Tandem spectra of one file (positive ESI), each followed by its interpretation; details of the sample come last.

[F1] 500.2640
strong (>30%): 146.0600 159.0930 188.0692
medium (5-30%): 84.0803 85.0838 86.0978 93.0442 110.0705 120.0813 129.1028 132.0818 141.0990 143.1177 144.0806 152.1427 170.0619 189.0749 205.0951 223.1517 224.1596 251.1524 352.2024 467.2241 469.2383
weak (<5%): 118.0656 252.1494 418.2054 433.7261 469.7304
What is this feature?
Fragments with one fitting formula: 152.1427 C10H18N+, 144.0806 C10H10N+, 143.1177 C7H15N2O+, 110.0705 C5H8N3+, 93.0442 C5H5N2+. Often a marker: 110.0705 (histidine immonium); isomers are possible. RT = 3.5 min

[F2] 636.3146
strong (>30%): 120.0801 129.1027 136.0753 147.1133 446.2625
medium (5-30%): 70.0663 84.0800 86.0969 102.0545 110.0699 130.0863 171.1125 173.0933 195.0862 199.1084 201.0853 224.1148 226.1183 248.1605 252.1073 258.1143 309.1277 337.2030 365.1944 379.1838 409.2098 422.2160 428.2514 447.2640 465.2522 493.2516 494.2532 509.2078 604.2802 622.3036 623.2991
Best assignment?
Fragments with one fitting formula: 171.1125 C8H15N2O2+, 136.0753 C8H10NO+, 130.0863 C6H12NO2+, 120.0801 C8H10N+, 84.0800 C5H10N+. Often a marker: 136.0753 (tyrosine immonium), 120.0801 (phenylalanine immonium); isomers are possible. RT = 4.0 min

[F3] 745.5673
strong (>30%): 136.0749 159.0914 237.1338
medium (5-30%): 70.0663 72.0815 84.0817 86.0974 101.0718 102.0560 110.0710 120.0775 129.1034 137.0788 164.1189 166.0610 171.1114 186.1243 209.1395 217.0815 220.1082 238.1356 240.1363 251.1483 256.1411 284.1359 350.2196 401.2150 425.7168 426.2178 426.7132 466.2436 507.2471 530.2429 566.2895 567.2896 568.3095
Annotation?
Fragments with one fitting formula: 159.0914 C10H11N2+, 110.0710 C5H8N3+. Often a marker: 159.0914 (tryptophan immonium), 110.0710 (histidine immonium); isomers are possible. RT = 4.3 min

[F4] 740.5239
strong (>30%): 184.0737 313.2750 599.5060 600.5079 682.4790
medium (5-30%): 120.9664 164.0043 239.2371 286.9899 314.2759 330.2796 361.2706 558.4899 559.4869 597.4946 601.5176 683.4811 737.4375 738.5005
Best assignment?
Peaks explained: 682.4790 C38H69NO7P+, 600.5079 C35H71NO4P+. Ion formula C41H75NO8P+; adduct and structure open. RT = 7.4 min

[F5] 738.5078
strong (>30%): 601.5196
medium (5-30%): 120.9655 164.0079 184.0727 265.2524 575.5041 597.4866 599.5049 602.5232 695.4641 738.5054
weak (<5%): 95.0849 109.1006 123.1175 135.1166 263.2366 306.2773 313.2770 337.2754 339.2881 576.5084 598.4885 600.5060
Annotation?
Peaks explained: 575.5041 C37H67O4+, 265.2524 C18H33O+, 164.0079 C2H8NNaO4P+. Best ion formula, uncertain: C39H74NNaO8P+. Likely class: Glycerophospholipids. RT = 8.2 min

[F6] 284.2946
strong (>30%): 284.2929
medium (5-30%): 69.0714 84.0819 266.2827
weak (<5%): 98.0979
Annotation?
Neutral losses: H2O to 266.2827. Ion C18H38NO+, likely [M+H]+ of C18H37NO; structure open. RT = 9.2 min

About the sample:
Source: Mus musculus
Acquired on: impact
Preparation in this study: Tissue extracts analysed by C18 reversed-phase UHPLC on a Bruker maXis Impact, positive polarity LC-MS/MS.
Method: C18 RP-UHPLC positive maXis Impact
Material: vagina
